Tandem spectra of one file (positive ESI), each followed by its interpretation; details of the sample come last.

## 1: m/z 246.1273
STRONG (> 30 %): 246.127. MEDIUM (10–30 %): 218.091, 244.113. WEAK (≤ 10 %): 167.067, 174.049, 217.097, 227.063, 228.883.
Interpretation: Tentative composition C18H16N+. A better scan would help confirm this. Retention 4.4 min.

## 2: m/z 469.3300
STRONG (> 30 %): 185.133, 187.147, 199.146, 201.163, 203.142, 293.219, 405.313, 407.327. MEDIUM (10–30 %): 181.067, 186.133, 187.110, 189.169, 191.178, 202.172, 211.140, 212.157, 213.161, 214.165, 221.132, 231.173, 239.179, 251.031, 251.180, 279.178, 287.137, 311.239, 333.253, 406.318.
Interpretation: Ion formula C30H45O4+; adduct and structure open. Retention 4.9 min.

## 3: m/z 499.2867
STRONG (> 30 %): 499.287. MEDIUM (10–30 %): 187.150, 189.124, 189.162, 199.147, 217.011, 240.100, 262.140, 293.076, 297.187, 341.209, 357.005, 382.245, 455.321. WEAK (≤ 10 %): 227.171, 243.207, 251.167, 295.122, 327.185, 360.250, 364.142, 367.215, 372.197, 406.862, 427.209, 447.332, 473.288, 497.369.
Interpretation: Tentative composition C24H44NaO9+. This ion alone may not settle the call. Retention 4.8 min.

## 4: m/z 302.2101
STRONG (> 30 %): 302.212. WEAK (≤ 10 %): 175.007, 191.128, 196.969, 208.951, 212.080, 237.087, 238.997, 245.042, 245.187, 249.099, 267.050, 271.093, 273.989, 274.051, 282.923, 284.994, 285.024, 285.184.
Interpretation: Tentative composition C19H28NO2+. A better scan would help confirm this. Retention 3.9 min.

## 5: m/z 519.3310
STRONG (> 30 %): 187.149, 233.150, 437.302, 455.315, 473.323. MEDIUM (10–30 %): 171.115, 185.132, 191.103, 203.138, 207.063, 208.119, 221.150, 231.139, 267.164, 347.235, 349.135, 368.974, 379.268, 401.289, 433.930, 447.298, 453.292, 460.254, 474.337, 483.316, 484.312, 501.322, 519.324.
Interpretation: Ion formula C30H47O7+; adduct and structure open. A better scan would help confirm this. Retention 4.3 min.

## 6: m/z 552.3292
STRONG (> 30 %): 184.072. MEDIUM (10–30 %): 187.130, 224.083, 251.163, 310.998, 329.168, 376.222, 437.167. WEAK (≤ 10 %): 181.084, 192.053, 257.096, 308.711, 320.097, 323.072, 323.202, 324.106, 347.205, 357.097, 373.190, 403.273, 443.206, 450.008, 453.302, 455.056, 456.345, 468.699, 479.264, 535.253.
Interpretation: Tentative composition C26H51NO9P+. A better scan would help confirm this. Retention 4.7 min.
Peak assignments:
  257.096: C19H13O+
  251.163: C15H23O3+
  184.072: C9H12O4+•

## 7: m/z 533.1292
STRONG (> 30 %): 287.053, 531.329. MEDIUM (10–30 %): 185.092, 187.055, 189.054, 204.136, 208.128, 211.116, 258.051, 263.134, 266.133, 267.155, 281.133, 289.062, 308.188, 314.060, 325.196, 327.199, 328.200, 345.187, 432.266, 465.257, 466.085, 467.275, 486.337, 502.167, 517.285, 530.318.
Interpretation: Tentative composition C25H25O13+. A better scan would help confirm this. Some main peaks are unassigned, so the spectrum may be mixed. Retention 4.3 min.

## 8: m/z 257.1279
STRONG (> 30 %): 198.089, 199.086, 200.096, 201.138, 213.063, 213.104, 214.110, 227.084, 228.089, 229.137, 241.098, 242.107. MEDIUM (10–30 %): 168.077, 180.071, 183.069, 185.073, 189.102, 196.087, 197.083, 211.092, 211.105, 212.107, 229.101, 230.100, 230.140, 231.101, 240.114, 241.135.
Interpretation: Tentative composition C15H17N2O2+. This spectrum alone may not be enough to confirm it. Retention 4.5 min.

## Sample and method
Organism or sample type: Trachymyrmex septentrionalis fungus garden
Instrument: maXis
Extract: dichloromethane/methanol
Material: fungus garden
Method: C18 reversed phase, ESI, maXis Q-TOF
Study: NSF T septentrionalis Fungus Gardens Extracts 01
